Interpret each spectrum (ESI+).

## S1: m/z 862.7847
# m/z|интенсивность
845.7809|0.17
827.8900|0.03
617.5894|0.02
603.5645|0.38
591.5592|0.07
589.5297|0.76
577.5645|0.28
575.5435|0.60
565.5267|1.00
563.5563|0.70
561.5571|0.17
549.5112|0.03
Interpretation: Ion formula probably C54H104NO6+. Elutes at 28.1 min.

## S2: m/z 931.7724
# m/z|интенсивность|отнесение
675.6603|0.14|C43H88NaO3+
651.5927|0.04|
650.6173|0.13|
649.6517|0.98|C43H85O3+
648.7502|0.14|
647.6714|1.00|C44H87O2+
628.6724|0.09|
627.6777|0.70|
626.8374|0.04|
625.6510|0.16|C41H85O3+
605.6271|0.07|
601.6346|0.03|
599.6079|0.04|C40H80NaO+
327.3089|0.03|
Interpretation: Ion C59H104NaO6+, likely [M+Na]+ of C59H104O6; structure open. Likely class: Glycerolipids. A better scan would help confirm this. Elutes at 28.1 min.

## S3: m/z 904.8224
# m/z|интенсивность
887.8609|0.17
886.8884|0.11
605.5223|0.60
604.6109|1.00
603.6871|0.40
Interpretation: Ion formula probably C57H108NO6+. What was isolated is the M+2 isotope of that ion. Elutes at 28.2 min.

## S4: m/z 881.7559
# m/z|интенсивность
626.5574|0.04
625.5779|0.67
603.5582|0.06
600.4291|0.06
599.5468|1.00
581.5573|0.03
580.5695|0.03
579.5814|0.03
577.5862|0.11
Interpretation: Composition C55H102NaO6+; not identified further. A better scan would help confirm this. Elutes at 28.2 min.

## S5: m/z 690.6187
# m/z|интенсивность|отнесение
690.6284|0.12|
673.6812|0.21|
672.6741|0.05|
369.9442|0.02|
369.3385|1.00|C26H43N+•
243.2750|0.02|
Interpretation: Ion formula probably C47H80NO2+. A better scan would help confirm this. Elutes at 28.2 min.

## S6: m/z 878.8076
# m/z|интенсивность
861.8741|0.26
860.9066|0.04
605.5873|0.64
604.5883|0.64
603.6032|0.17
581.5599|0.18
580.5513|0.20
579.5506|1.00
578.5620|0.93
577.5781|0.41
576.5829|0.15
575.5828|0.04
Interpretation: Ion formula probably C55H106NO6+. What was isolated is the M+2 isotope of that ion. Elutes at 28.3 min.

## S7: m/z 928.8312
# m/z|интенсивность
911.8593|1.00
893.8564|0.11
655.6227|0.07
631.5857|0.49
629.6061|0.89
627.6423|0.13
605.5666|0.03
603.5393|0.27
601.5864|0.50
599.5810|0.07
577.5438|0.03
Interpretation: Ion formula probably C59H110NO6+. A better scan would help confirm this. Elutes at 28.3 min.

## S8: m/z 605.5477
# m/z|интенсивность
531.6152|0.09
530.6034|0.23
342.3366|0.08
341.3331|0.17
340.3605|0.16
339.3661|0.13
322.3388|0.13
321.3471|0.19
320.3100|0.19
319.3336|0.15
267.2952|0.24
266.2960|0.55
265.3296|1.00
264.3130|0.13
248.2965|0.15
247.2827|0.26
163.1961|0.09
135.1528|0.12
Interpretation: Composition C39H73O4+; not identified further. A better scan would help confirm this. Elutes at 28.3 min.

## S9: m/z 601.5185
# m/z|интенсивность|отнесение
601.5204|1.00|C39H69O4+ precursor
545.4945|0.04|C36H65O3+
265.2532|0.10|C18H33O+
263.2377|0.11|C18H31O+
247.2427|0.04|C18H31+
245.2271|0.04|C18H29+
163.1486|0.03|C12H19+
149.1329|0.05|C11H17+
137.1329|0.04|C10H17+
135.1172|0.08|C10H15+
123.1171|0.07|C9H15+
121.1014|0.08|C9H13+
111.1169|0.03|C8H15+
109.1013|0.11|C8H13+
107.0856|0.03|C8H11+
97.1012|0.05|C7H13+
95.0855|0.14|C7H11+
93.0699|0.03|C7H9+
Interpretation: Ion formula probably C39H69O4+. Elutes at 28.3 min.

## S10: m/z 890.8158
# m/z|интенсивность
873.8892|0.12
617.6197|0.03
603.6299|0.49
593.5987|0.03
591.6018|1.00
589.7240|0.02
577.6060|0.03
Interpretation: Ion formula probably C56H108NO6+. A better scan would help confirm this. Elutes at 28.4 min.

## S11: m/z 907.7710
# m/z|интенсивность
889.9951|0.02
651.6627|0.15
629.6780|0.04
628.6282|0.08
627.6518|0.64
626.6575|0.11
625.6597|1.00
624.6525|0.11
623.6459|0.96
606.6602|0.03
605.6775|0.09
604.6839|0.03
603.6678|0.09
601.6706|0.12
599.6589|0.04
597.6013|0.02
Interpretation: Composition C57H104NaO6+; not identified further. A better scan would help confirm this. Elutes at 28.4 min.

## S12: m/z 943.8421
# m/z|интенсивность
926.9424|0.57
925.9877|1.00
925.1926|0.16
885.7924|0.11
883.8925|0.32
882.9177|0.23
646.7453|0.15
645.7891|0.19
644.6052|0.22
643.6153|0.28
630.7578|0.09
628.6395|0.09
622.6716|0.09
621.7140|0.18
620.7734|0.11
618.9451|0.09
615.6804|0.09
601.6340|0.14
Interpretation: Ion formula probably C59H111N2O6+. This ion alone may not settle the call. Elutes at 28.4 min.

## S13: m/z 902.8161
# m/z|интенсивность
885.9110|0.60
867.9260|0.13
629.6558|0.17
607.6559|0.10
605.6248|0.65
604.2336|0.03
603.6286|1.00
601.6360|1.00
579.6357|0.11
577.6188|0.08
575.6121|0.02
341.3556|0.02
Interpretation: Ion formula probably C57H108NO6+. Elutes at 28.4 min.

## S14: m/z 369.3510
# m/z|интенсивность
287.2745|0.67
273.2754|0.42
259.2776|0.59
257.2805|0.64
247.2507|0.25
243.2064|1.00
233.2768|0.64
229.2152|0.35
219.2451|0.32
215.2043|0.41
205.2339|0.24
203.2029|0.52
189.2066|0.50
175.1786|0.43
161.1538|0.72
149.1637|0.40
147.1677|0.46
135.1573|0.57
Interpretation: Ion formula probably C27H45+. A better scan would help confirm this. Much of the strong signal is not assigned to this ion. Elutes at 28.4 min.

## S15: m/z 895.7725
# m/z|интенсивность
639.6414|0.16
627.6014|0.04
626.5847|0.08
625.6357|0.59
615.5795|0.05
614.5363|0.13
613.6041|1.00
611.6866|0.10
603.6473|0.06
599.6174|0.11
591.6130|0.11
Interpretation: Composition C56H104NaO6+; not identified further. A better scan would help confirm this. Elutes at 28.5 min.

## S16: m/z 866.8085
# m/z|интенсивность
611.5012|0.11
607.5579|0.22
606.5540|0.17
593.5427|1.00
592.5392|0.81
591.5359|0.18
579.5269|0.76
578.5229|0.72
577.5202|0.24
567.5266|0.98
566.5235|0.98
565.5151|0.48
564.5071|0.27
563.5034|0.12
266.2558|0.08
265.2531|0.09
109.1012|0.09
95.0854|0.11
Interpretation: Composition C54H106NO6+; not identified further. What was isolated is the M+2 isotope of that ion. Elutes at 28.5 min.

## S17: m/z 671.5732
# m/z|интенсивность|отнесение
671.5758|0.80|C45H76NaO2+ precursor
370.3556|0.03|
369.3525|0.15|C27H45+
304.2336|0.13|
303.2302|1.00|C18H32NaO2+
175.1487|0.02|
161.1329|0.05|C12H17+
149.1328|0.03|
147.1173|0.05|C11H15+
135.1172|0.03|
109.1013|0.02|
Interpretation: Tentatively the lipid CE 18:2 (C45H76O2, [M+Na]+). Elutes at 28.5 min.

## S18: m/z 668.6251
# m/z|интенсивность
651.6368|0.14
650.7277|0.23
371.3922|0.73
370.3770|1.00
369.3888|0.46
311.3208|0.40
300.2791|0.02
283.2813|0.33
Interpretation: Ion formula probably C45H80NO2+. What was isolated is the M+2 isotope of that ion. Elutes at 28.5 min.

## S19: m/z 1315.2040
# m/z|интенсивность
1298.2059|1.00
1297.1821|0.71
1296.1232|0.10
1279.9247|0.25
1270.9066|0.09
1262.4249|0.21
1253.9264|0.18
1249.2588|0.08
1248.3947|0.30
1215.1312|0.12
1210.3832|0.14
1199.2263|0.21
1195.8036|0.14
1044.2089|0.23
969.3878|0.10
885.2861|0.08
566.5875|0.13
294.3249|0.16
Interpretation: Ion formula probably C90H156NO4+. This ion alone may not settle the call. Elutes at 28.6 min.

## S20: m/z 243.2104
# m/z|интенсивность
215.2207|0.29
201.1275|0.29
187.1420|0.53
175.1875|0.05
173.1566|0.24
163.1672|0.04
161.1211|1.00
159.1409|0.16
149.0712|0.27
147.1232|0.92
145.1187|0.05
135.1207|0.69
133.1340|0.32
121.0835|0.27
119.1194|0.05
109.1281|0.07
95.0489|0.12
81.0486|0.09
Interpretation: Composition C18H27+; not identified further. A better scan would help confirm this. Much of the strong signal is not assigned to this ion. Elutes at 28.6 min.

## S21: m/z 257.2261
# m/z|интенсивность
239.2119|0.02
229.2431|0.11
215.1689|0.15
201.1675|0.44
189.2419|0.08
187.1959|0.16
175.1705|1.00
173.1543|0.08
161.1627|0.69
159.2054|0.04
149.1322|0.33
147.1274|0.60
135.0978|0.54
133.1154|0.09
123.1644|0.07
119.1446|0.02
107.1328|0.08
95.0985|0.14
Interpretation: Composition C19H29+; not identified further. A better scan would help confirm this. Much of the strong signal is not assigned to this ion. Elutes at 28.6 min.

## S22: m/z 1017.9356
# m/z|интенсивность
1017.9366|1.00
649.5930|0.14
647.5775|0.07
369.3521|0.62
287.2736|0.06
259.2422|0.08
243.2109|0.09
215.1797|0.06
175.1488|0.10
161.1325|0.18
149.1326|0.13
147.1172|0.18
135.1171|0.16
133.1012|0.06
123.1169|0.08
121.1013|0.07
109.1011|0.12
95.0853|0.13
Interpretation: Low-mass fragments fit 161.1325 C12H17+, 149.1326 C11H17+, 147.1172 C11H15+, 135.1171 C10H15+, 133.1012 C10H13+, 123.1169 C9H15+, 121.1013 C9H13+, 109.1011 C8H13+, 95.0853 C7H11+. Elutes at 28.6 min.

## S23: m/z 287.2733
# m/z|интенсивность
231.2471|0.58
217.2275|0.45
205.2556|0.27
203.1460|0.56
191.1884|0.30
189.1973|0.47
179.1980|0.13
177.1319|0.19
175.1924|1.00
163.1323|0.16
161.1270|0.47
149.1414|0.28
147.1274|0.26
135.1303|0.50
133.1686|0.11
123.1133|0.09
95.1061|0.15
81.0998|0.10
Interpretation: Composition C21H35+; not identified further. A better scan would help confirm this. Much of the strong signal is not assigned to this ion. Elutes at 28.6 min.

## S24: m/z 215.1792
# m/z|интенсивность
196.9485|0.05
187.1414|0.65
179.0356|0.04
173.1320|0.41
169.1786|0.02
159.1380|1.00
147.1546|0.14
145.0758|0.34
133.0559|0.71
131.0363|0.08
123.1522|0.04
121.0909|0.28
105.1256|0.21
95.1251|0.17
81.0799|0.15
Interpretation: Neutral losses: C3H6 to 173.1320. Low-mass fragments fit 173.1320 C13H17+. Elutes at 28.6 min.

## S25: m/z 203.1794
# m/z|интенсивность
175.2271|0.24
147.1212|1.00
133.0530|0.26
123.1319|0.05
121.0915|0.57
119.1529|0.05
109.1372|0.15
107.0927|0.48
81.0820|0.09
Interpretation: Composition C15H23+; not identified further. A better scan would help confirm this. Much of the strong signal is not assigned to this ion. Elutes at 28.6 min.

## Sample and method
Source: Homo sapiens
Instrument: LTQ Velos ETD
Sample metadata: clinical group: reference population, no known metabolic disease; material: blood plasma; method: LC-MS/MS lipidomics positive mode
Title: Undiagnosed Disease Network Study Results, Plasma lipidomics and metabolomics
